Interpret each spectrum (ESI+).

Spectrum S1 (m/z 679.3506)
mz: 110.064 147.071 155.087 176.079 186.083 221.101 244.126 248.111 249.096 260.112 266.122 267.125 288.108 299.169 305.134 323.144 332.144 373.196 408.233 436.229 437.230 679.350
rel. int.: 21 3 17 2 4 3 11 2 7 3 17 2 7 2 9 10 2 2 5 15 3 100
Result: Likely formula C29H46N10O9 ([M+H]+, ion C29H47N10O9+). Likely class: Polypeptides. Elutes at 41 s.
Possible structures for C29H46N10O9 [M+H]+ (probability): 0.19 CC(C)CC(NC(=O)CNC(=O)C(CCC(N)=O)NC(=O)C(N)Cc1cnc[nH]1)C(=O)N1CCCC1C(=O)NC(CCC(N)=O)C(=O)O; 0.05 CCC(C)C(NC(=O)CNC(=O)C(CCC(N)=O)NC(=O)C(N)Cc1cnc[nH]1)C(=O)N1CCCC1C(=O)NC(CCC(N)=O)C(=O)O (in silico); 0.76 other

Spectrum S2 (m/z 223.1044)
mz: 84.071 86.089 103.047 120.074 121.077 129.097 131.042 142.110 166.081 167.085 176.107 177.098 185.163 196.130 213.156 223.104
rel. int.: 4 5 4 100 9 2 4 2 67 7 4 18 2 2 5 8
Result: Best ion formula, uncertain: C9H16N2NaO3+. Another ion of the same compound would help confirm this. Some main peaks are unassigned, so the spectrum may be mixed. Elutes at 42 s.

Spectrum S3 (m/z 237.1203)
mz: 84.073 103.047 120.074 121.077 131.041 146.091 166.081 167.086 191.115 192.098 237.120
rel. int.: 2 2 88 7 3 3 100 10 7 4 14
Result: Best ion formula, uncertain: C10H18N2NaO3+. Another ion of the same compound would help confirm this. Some main peaks are unassigned, so the spectrum may be mixed. Elutes at 43 s.

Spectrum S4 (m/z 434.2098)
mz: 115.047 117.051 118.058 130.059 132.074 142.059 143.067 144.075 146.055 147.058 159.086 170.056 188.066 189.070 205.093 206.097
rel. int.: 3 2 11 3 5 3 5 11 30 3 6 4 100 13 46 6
ann: - - - - - - - [C5H10N3O2+] [C4H8N3O3+] - - [C6H8N3O3+] [C6H10N3O4+] - - -
Result: Likely formula C22H31N3O4S ([M+H]+, ion C22H32N3O4S+). Elutes at 49 s.

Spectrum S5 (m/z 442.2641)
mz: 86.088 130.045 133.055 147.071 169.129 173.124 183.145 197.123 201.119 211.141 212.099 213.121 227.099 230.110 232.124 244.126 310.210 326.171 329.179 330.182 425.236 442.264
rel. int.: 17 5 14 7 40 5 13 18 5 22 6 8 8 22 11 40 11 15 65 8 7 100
ann: - - - - - - - [C5H17N4O4+] - [C6H19N4O4+] - [C8H15N5O2+•] [C5H15N4O6+] - - [C5H18N5O6+] - [C15H24N3O5+] [C14H25N4O5+] - [C20H33N4O6+ (loss of NH3)] [C20H36N5O6+ precursor]
Result: Likely formula C20H35N5O6 ([M+H]+, ion C20H36N5O6+). Elutes at 57 s.

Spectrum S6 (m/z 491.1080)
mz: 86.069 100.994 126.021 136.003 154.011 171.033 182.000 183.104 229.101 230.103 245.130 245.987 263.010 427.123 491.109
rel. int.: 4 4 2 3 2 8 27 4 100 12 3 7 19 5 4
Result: Tentative formulas, best first: C17H23N4O11S+, score 0.17. Elutes at 74 s.

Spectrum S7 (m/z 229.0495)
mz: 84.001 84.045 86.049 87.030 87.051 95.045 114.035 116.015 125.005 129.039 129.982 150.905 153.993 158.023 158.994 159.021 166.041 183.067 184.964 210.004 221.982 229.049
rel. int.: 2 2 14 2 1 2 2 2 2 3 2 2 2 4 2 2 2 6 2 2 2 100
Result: By mass alone: 84.045 C4H6NO+. Elutes at 98 s.

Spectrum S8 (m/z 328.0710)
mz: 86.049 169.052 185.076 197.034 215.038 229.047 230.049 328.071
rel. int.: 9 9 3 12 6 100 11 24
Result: No annotation. Elutes at 134 s.

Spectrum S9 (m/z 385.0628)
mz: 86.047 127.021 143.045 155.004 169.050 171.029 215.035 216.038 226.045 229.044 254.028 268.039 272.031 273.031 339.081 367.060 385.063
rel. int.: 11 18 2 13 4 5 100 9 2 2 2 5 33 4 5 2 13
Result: Tentative formulas, best first: C14H17N4O5S2+, score 0.20. Elutes at 142 s.

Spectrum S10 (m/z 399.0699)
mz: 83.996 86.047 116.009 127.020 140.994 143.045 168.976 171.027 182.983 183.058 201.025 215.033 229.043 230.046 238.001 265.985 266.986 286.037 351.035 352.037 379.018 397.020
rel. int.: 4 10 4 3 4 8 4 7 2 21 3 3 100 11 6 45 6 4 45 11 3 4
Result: Tentative formulas, best first: C12H19N2O11S+, score 0.14. Elutes at 145 s.

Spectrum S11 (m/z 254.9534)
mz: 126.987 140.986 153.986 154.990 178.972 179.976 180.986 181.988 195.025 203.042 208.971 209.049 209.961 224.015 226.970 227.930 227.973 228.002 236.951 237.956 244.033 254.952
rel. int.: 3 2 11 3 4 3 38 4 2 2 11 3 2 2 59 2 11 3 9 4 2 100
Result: Likely inorganic or metal-containing ion. Elutes at 188 s.

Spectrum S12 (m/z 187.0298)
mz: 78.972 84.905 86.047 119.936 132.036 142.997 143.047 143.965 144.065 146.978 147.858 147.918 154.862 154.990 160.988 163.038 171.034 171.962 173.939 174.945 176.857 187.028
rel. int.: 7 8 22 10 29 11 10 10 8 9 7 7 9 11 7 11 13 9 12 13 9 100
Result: No confident match or formula. Elutes at 196 s.

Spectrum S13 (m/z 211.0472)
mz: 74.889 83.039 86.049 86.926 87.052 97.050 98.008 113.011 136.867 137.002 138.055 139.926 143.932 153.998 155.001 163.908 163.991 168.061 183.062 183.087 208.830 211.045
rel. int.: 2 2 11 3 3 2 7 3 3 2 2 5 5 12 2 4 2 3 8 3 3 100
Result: By mass alone: 138.055 C7H8NO2+, 97.050 C3H5N4+. Elutes at 220 s.

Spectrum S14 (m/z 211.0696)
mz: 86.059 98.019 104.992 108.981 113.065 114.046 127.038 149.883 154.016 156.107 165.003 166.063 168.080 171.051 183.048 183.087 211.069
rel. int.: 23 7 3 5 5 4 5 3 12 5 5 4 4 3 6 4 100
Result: By mass alone: 86.059 C4H8NO+. Tentative formulas, best first: C9H11N2O4+, score 0.25. Elutes at 316 s.

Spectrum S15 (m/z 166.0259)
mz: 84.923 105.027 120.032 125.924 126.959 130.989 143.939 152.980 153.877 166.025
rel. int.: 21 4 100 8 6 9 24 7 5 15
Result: Tentative formulas, best first: C4H9NO4P+, score 0.16. Elutes at 318 s.

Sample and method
MS platform: maXis
Study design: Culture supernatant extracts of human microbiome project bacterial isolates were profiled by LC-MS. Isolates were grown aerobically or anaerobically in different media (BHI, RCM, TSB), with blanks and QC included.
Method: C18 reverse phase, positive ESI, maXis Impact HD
Run type: blank
Title: HMP cultures full set
Accession: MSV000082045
